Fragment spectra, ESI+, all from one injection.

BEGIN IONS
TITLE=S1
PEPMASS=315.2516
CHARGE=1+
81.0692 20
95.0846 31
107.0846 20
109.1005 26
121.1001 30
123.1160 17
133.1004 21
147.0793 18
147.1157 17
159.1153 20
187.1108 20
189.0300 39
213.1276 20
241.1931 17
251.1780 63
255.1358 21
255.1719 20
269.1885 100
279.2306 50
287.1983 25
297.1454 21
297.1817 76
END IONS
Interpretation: Best ion formula, uncertain: C18H35O4+. Eluted at 8.9 min.

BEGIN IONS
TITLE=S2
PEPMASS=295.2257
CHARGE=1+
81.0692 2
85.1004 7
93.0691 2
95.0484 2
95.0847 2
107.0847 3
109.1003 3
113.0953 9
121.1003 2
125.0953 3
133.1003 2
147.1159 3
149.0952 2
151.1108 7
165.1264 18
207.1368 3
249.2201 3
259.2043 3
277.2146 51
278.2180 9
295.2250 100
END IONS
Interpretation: A weak lead: FA 18:3;O, C18H30O3, [M+H]+. Eluted at 9.8 min.
Peak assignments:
  295.2250 C18H31O3+ (precursor)
  277.2146 C18H29O2+ loss of H2O
  259.2043 C18H27O+ loss of 2 H2O
  249.2201 C17H29O+ loss of CH2O2
  207.1368 C13H19O2+ loss of C5H12O
  165.1264 C11H17O+
  151.1108 C10H15O+
  149.0952 C10H13O+
  147.1159 C11H15+
  133.1003 C10H13+
  125.0953 C8H13O+
  121.1003 C9H13+
  113.0953 C7H13O+
  109.1003 C8H13+
  107.0847 C8H11+
  95.0847 C7H11+
  95.0484 C6H7O+
  93.0691 C7H9+
  85.1004 C6H13+
  81.0692 C6H9+

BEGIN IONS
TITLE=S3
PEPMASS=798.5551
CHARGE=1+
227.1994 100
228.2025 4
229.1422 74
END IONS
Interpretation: Ion C40H80NO14+, likely [M+NH4]+ of C40H76O14; structure open. Eluted at 10.7 min.
Peak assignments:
  229.1422 C12H21O4+
  227.1994 C14H27O2+
Chance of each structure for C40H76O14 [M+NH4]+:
  CCCCCCCCCCCC(=O)OCCOCCOCCOCCOCCOCCOCCOCCOCCOC(=O)CCCCCCCCC(=O)O (in silico): 0.15
  other: 0.85

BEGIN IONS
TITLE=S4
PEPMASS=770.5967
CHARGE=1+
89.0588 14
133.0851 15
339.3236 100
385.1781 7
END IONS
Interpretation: Ion C40H84NO12+, likely [M+NH4]+ of C40H80O12; structure open. Eluted at 11.7 min.
Peak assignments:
  339.3236 C22H43O2+
  133.0851 C6H13O3+
  89.0588 C4H9O2+
Chance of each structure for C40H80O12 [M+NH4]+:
  CCCCCCCCCCCCCCCCCCCC(=O)OCCOCCOCCOCCOCCOCCOCCOCCOCCOCCO (in silico): 0.14
  CCCCCCCCC=CCCCCCCCCOCCOCCOCCOCCOCCOCCOCCOCCOCCOCCOCCO (in silico): 0.03
  other: 0.83

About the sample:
Source given for the study: environmental samples
Instrument: LTQ Orbitrap Elite
Material: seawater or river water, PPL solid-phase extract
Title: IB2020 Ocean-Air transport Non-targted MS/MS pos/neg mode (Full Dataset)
